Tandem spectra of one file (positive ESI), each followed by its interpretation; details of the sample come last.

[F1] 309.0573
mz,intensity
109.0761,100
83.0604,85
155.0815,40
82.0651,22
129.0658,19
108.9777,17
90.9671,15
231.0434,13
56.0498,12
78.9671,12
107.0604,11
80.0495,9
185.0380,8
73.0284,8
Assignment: By mass alone: 107.0604 C6H7N2+, 83.0604 C4H7N2+, 82.0651 C5H8N+, 80.0495 C5H6N+, 73.0284 C3H5O2+, 56.0498 C3H6N+. Formula: undetermined. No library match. Retention time: 788 s.

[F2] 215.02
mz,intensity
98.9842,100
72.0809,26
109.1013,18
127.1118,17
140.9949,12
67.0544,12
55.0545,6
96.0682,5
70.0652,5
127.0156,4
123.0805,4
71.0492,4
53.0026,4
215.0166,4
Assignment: By mass alone: 67.0544 C5H7+, 55.0545 C4H7+. Formula: undetermined. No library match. Retention time: 780 s.

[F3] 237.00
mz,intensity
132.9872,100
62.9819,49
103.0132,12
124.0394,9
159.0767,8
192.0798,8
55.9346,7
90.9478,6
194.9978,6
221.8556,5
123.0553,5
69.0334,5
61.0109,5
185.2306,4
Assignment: Likely inorganic or metal-containing ion. Retention time: 779 s.

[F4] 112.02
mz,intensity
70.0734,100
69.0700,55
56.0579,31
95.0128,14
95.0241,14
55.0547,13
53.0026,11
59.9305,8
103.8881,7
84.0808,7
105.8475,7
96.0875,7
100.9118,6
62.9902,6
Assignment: Formula: undetermined. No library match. Retention time: 773 s.

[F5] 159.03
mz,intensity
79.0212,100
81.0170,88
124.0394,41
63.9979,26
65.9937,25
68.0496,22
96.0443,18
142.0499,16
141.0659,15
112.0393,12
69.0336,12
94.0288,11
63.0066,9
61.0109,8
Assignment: By mass alone: 124.0394 C6H6NO2+, 96.0443 C5H6NO+, 94.0288 C5H4NO+, 69.0336 C4H5O+, 68.0496 C4H6N+. Formula: undetermined. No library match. Retention time: 786 s.

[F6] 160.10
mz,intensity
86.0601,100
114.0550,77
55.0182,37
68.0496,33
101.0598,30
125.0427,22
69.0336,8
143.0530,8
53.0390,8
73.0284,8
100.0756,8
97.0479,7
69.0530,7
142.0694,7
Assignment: Formula: undetermined. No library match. Retention time: 781 s.

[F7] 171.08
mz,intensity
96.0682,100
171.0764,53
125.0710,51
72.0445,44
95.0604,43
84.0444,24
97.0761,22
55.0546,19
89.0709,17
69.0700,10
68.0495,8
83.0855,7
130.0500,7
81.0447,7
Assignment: By mass alone: 83.0855 C6H11+, 69.0700 C5H9+, 55.0546 C4H7+. Formula: undetermined. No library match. Retention time: 781 s.

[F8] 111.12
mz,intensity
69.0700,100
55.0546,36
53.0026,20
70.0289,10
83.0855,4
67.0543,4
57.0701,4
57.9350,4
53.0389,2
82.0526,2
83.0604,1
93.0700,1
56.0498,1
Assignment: Formula: undetermined. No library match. Retention time: 786 s.

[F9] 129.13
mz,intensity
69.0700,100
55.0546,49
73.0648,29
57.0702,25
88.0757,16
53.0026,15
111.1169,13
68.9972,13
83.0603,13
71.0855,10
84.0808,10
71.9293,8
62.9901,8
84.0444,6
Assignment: Formula: undetermined. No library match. Retention time: 794 s.

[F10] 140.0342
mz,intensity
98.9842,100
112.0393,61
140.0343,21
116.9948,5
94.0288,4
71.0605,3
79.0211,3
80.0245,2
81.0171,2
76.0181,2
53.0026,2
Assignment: By mass alone: 112.0393 C5H6NO2+. Formula: undetermined. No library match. Retention time: 787 s.

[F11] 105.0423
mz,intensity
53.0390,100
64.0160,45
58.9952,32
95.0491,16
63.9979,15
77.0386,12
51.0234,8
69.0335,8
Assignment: By mass alone: 53.0390 C4H5+, 51.0234 C4H3+. Formula: undetermined. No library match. Retention time: 792 s.

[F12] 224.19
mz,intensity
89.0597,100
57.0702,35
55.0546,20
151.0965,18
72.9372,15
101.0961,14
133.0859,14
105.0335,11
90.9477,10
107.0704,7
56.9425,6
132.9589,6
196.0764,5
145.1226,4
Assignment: Formula: undetermined. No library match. Retention time: 790 s.

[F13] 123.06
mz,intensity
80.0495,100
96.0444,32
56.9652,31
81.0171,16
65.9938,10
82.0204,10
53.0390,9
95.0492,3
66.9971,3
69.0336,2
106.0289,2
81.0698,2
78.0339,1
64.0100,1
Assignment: Formula: undetermined. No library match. Retention time: 773 s.

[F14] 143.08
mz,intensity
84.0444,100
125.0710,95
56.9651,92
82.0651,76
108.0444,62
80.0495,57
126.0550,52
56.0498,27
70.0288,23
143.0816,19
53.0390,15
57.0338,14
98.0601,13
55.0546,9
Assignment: By mass alone: 126.0550 C6H8NO2+, 125.0710 C6H9N2O+, 98.0601 C5H8NO+, 84.0444 C4H6NO+, 82.0651 C5H8N+, 80.0495 C5H6N+, 70.0288 C3H4NO+, 57.0338 C3H5O+, 56.0498 C3H6N+, 55.0546 C4H7+, 53.0390 C4H5+. Often a marker: 84.0444 (glutamate or glutamine fragment); isomers are possible. Formula: undetermined. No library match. Retention time: 780 s.

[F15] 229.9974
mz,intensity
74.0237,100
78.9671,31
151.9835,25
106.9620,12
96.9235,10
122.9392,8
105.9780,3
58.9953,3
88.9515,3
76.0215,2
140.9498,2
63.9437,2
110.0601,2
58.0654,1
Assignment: Likely inorganic or metal-containing ion. Retention time: 770 s.

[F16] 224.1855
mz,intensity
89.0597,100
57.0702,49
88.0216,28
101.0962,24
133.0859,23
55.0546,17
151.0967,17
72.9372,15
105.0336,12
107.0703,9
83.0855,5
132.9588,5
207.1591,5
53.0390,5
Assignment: By mass alone: 151.0967 C6H15O4+, 107.0703 C4H11O3+. Formula: undetermined. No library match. Retention time: 767 s.

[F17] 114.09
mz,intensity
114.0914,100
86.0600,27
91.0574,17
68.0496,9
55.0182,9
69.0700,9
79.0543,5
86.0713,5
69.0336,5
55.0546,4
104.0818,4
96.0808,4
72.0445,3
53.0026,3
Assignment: By mass alone: 96.0808 C6H10N+, 86.0713 C3H8N3+, 86.0600 C4H8NO+, 72.0445 C3H6NO+, 69.0700 C5H9+, 69.0336 C4H5O+, 68.0496 C4H6N+, 55.0546 C4H7+, 55.0182 C3H3O+. Formula: undetermined. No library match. Retention time: 795 s.

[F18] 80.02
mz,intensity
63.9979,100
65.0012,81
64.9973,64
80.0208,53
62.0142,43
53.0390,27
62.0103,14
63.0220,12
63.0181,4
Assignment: Formula: undetermined. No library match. Retention time: 776 s.

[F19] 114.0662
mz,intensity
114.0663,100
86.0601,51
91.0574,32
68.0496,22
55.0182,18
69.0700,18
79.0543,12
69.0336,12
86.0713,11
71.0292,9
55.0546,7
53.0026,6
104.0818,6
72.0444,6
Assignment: By mass alone: 86.0713 C3H8N3+, 86.0601 C4H8NO+, 72.0444 C3H6NO+, 69.0700 C5H9+, 69.0336 C4H5O+, 68.0496 C4H6N+, 55.0546 C4H7+, 55.0182 C3H3O+. Formula: undetermined. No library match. Retention time: 788 s.

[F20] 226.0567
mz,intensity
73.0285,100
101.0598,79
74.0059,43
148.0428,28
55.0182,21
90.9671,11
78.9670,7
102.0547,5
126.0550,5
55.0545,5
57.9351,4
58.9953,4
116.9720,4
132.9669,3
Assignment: By mass alone: 102.0547 C4H8NO2+. Formula: undetermined. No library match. Retention time: 783 s.

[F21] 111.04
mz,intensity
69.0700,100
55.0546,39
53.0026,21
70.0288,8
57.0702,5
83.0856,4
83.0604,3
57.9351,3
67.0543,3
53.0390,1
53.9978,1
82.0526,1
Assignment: Formula: undetermined. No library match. Retention time: 789 s.

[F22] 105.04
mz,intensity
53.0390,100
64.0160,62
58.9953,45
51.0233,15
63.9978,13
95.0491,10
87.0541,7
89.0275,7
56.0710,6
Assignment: Formula: undetermined. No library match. Retention time: 769 s.

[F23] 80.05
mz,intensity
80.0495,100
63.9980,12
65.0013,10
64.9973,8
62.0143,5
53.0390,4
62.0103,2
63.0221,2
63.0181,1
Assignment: By mass alone: 53.0390 C4H5+. Formula: undetermined. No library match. Retention time: 772 s.

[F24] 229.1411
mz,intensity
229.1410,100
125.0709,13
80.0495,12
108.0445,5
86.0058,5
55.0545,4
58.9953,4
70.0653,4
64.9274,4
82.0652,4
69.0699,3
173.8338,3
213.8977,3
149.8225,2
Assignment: By mass alone: 82.0652 C5H8N+, 80.0495 C5H6N+, 70.0653 C4H8N+. Often a marker: 70.0653 (proline immonium); isomers are possible. Formula: undetermined. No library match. Retention time: 788 s.

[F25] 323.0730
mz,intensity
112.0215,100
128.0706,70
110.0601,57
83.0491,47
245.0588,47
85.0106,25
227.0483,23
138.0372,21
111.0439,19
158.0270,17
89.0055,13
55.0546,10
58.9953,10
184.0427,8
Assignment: By mass alone: 111.0439 C6H7O2+, 110.0601 C6H8NO+, 83.0491 C5H7O+, 55.0546 C4H7+. Formula: undetermined. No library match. Retention time: 783 s.

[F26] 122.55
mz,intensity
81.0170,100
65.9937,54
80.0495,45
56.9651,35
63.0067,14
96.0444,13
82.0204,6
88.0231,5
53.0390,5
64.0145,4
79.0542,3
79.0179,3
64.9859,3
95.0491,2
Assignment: Formula: undetermined. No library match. Retention time: 767 s.

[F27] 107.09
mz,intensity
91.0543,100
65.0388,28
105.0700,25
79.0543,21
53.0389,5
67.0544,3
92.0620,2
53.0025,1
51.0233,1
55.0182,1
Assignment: Formula: undetermined. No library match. Retention time: 777 s.

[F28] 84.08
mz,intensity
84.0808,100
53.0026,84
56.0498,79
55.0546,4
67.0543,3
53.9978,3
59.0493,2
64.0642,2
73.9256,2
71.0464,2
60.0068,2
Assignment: By mass alone: 56.0498 C3H6N+. Formula: undetermined. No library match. Retention time: 794 s.

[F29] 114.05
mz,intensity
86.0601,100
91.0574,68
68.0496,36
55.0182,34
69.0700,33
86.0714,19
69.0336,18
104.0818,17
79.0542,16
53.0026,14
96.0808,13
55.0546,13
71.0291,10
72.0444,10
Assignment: By mass alone: 69.0700 C5H9+, 55.0546 C4H7+. Formula: undetermined. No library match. Retention time: 789 s.

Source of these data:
Instrument: Q Exactive
This injection: material: metabolite standard mixture 3 (sugars, organic acids, phosphates, nucleotides); run type: standard; method: MS/MS fragmentation, positive mode
Study: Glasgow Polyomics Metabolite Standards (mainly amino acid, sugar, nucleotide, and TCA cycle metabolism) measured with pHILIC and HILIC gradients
